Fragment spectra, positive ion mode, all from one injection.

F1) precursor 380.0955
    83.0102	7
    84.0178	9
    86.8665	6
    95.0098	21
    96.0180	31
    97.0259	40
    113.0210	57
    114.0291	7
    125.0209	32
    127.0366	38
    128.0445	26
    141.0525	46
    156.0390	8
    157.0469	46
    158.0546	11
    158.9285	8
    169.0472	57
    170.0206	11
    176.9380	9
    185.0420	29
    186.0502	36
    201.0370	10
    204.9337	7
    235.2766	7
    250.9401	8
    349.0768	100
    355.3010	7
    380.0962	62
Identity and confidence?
Likely formula C15H19NO9 ([M+Na]+, ion C15H19NNaO9+). RT = 2.2 min.
Possible structures for C15H19NO9 [M+Na]+ (probability): CON1C(=O)C(OC2OC(CO)C(O)C(O)C2O)Oc2ccccc21 (0.45); something else (0.55)
Assigned peaks: 380.0962 precursor; 349.0768 C14H16NNaO8+•; 201.0370 C6H10NaO6+; 185.0420 C6H10NaO5+; 170.0206 C8H5NNaO2+; 169.0472 C6H10NaO4+; 157.0469 C5H10NaO4+; 141.0525 C5H10NaO3+; 127.0366 C4H8NaO3+; 125.0209 C4H6NaO3+; 113.0210 C3H6NaO3+; 97.0259 C3H6NaO2+; 95.0098 C3H4NaO2+; 83.0102 C2H4NaO2+

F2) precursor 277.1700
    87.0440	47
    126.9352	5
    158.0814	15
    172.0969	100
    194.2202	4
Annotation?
No annotation. RT = 2.3 min

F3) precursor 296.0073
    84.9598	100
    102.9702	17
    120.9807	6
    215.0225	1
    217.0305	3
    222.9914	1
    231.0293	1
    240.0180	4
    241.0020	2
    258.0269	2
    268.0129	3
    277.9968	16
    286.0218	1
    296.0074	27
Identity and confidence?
Reads as inorganic or metal-containing ion. This scan alone may not settle the call. RT = 2.2 min

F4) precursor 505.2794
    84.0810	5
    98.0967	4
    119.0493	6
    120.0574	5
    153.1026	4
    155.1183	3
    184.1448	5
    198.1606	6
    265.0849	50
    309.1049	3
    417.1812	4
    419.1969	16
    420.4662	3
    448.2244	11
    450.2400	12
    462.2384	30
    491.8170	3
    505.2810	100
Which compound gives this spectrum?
Tentative composition C29H37N4O4+. RT = 2.2 min.
Assigned peaks: 505.2810 precursor; 462.2384 C27H32N3O4+ loss of C2H5N; 450.2400 C26H32N3O4+ loss of C3H5N; 448.2244 C26H30N3O4+ loss of C3H7N; 419.1969 C25H27N2O4+ loss of C4H10N2; 417.1812 C25H25N2O4+ loss of C4H12N2; 265.0849 C15H11N3O2+•; 198.1606 C10H20N3O+; 184.1448 C9H18N3O+; 155.1183 C8H15N2O+; 153.1026 C8H13N2O+; 119.0493 C8H7O+; 98.0967 C6H12N+; 84.0810 C5H10N+

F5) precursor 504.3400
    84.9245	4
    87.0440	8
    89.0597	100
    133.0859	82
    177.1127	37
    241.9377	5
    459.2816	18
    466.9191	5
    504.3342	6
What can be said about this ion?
[M+NH4]+ of C22H46O11; best candidate, uncertain: CCOCCOCCOCCOCCOCCOCCOCCOCCOCCOCCO. Likely class: Organooxygen compounds. RT = 2.3 min.
Possible structures for C22H46O11 [M+NH4]+ (probability): CCOCCOCCOCCOCCOCCOCCOCCOCCOCCOCCO (0.64); OCCOCCOCCOCCOCCCCOCCOCCOCCOCCOCCO (0.03); something else (0.33)
Assigned peaks: 504.3342 precursor; 459.2816 C20H43O11+ loss of C2H7N; 177.1127 C8H17O4+; 133.0859 C6H13O3+; 89.0597 C4H9O2+; 87.0440 C4H7O2+

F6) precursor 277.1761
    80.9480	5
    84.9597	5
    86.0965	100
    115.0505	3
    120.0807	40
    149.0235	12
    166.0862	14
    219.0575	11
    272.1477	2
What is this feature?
Tentative composition C12H25N2O5+. This scan alone may not settle the call. RT = 2.3 min.
Assigned peaks: 166.0862 C9H12NO2+; 149.0235 C8H5O3+; 120.0807 C8H10N+; 86.0965 C5H12N+

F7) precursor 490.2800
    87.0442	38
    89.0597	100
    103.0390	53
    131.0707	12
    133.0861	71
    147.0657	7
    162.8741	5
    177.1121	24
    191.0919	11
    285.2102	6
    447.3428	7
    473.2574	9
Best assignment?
Tentative formulas, best first: C27H40NO7+, score 0.89. Top candidate: [M+NH4]+ of C27H36O7. If C27H40NO7+: fragments: 191.0919 C8H15O5+, 147.0657 C6H11O4+, 131.0707 C6H11O3+, 103.0390 C4H7O3+, 87.0442 C4H7O2+. RT = 2.3 min

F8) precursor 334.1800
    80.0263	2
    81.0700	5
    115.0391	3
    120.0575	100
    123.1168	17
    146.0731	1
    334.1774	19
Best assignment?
Likely formula C16H28ClNO4 ([M+H]+, ion C16H29ClNO4+). RT = 2.3 min.
Possible structures for C16H28ClNO4 [M+H]+ (probability): CC1(C)CC(OC(=O)CCCC(=O)O)CC(C)(C)N1CCCl (in silico) (0.14); something else (0.86)
Assigned peaks: 334.1774 precursor; 123.1168 C9H15+; 120.0575 C5H11ClN+; 81.0700 C6H9+

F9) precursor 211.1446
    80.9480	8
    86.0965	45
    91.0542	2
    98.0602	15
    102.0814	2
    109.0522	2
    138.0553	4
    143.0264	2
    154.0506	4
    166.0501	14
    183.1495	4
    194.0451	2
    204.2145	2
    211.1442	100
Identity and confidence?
Tentatively Cyclo(proline-leucine), CC(C)CC1NC(=O)C2CCCN2C1=O or a related isomer (C11H18N2O2, [M+H]+). Likely class: Carboxylic acids and derivatives. RT = 2.3 min.
Possible structures for C11H18N2O2 [M+H]+ (probability): Cyclo(proline-leucine), CC(C)CC1NC(=O)C2CCCN2C1=O (0.42); something else (0.58)
Assigned peaks: 211.1442 precursor; 183.1495 C10H19N2O+ loss of CO; 138.0553 C7H8NO2+ loss of C4H11N; 98.0602 C5H8NO+; 91.0542 C7H7+; 86.0965 C5H12N+

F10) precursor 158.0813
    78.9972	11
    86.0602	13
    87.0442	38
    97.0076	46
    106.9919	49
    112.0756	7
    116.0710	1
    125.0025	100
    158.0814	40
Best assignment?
Tentative composition C7H12NO3+. Some main peaks are unassigned, so the spectrum may be mixed. RT = 2.3 min

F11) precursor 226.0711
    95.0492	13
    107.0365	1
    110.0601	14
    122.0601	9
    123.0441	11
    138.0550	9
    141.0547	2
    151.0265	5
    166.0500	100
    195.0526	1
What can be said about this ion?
[M+H]+ of C10H11NO5; best candidate, uncertain: HDMBOA, COc1ccc2c(c1)OC(O)C(=O)N2OC. RT = 2.4 min.
Possible structures for C10H11NO5 [M+H]+ (probability): HDMBOA, COc1ccc2c(c1)OC(O)C(=O)N2OC (0.66); 4-hydroxy-2,7-dimethoxy-1,4-benzoxazin-3-one, COc1ccc2c(c1)OC(OC)C(=O)N2O (0.04); COC(=O)C(=O)Nc1cc(OC)ccc1O (in silico) (0.03); something else (0.27)
Assigned peaks: 166.0500 C8H8NO3+ loss of C2H4O2; 138.0550 C7H8NO2+ loss of C3H4O3; 123.0441 C7H7O2+; 122.0601 C7H8NO+; 110.0601 C6H8NO+; 95.0492 C6H7O+

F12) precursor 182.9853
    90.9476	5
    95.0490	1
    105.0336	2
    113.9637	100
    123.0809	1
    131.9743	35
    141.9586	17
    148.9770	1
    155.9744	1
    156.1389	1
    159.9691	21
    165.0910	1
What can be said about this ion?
Reads as inorganic or metal-containing ion. RT = 2.3 min

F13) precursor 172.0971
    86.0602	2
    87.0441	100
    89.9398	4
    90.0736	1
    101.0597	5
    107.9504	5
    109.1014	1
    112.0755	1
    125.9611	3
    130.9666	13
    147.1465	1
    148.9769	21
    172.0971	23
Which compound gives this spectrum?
The ion is C8H14NO3+. This scan alone may not settle the call. RT = 2.3 min.
Assigned peaks: 172.0971 precursor; 101.0597 C5H9O2+ loss of C3H5NO; 87.0441 C4H7O2+ loss of C4H7NO

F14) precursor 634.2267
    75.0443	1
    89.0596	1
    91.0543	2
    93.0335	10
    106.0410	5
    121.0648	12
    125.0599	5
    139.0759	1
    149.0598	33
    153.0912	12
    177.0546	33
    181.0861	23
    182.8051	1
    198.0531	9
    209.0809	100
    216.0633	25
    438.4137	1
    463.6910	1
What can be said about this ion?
Tentative formulas, best first: C27H41NO14P+, score 0.34; C32H37NNaO11+, score 0.18. Fragments with one fitting formula: 125.0599 C7H9O2+, 121.0648 C8H9O+, 93.0335 C6H5O+. RT = 2.3 min

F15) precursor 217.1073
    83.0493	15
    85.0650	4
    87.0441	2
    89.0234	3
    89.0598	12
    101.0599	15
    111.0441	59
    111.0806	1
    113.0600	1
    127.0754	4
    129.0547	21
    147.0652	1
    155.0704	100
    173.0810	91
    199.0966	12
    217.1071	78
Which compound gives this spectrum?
[M+H]+ of C10H16O5; best candidate, uncertain: Lactone G (AA-DEG), O=C1CCCCC(=O)OCCOCCO1. RT = 2.4 min.
Possible structures for C10H16O5 [M+H]+ (probability): Lactone G (AA-DEG), O=C1CCCCC(=O)OCCOCCO1 (0.62); something else (0.38)
Assigned peaks: 217.1071 precursor; 199.0966 C10H15O4+ loss of H2O; 173.0810 C8H13O4+ loss of C2H4O; 155.0704 C8H11O3+ loss of C2H6O2; 129.0547 C6H9O3+ loss of C4H8O2; 127.0754 C7H11O2+ loss of C3H6O3; 111.0441 C6H7O2+; 101.0599 C5H9O2+; 89.0598 C4H9O2+; 83.0493 C5H7O+

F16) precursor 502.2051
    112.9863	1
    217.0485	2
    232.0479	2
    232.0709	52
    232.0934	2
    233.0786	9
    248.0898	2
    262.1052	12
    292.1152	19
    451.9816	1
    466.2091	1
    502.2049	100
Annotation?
Likely formula C24H33NO9 ([M+Na]+, ion C24H33NNaO9+). RT = 2.5 min.
Possible structures for C24H33NO9 [M+Na]+ (probability): COc1cc(C(NCCO)C(CO)Oc2c(OC)cc(C=CCO)cc2OC)cc(OC)c1O (in silico) (0.20); something else (0.80)
Assigned peaks: 502.2049 precursor; 292.1152 C13H19NNaO5+; 262.1052 C12H17NNaO4+; 233.0786 C11H14NaO4+; 232.0709 C11H13NaO4+•

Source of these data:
Organism or sample type: Zea mays, Bacillus subtilis
Mass spectrometer: Q-Exactive
Preparation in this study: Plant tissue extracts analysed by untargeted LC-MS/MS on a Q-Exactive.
Time: time point T3
Material: root
Dataset: Corn Time Laps II
Tags: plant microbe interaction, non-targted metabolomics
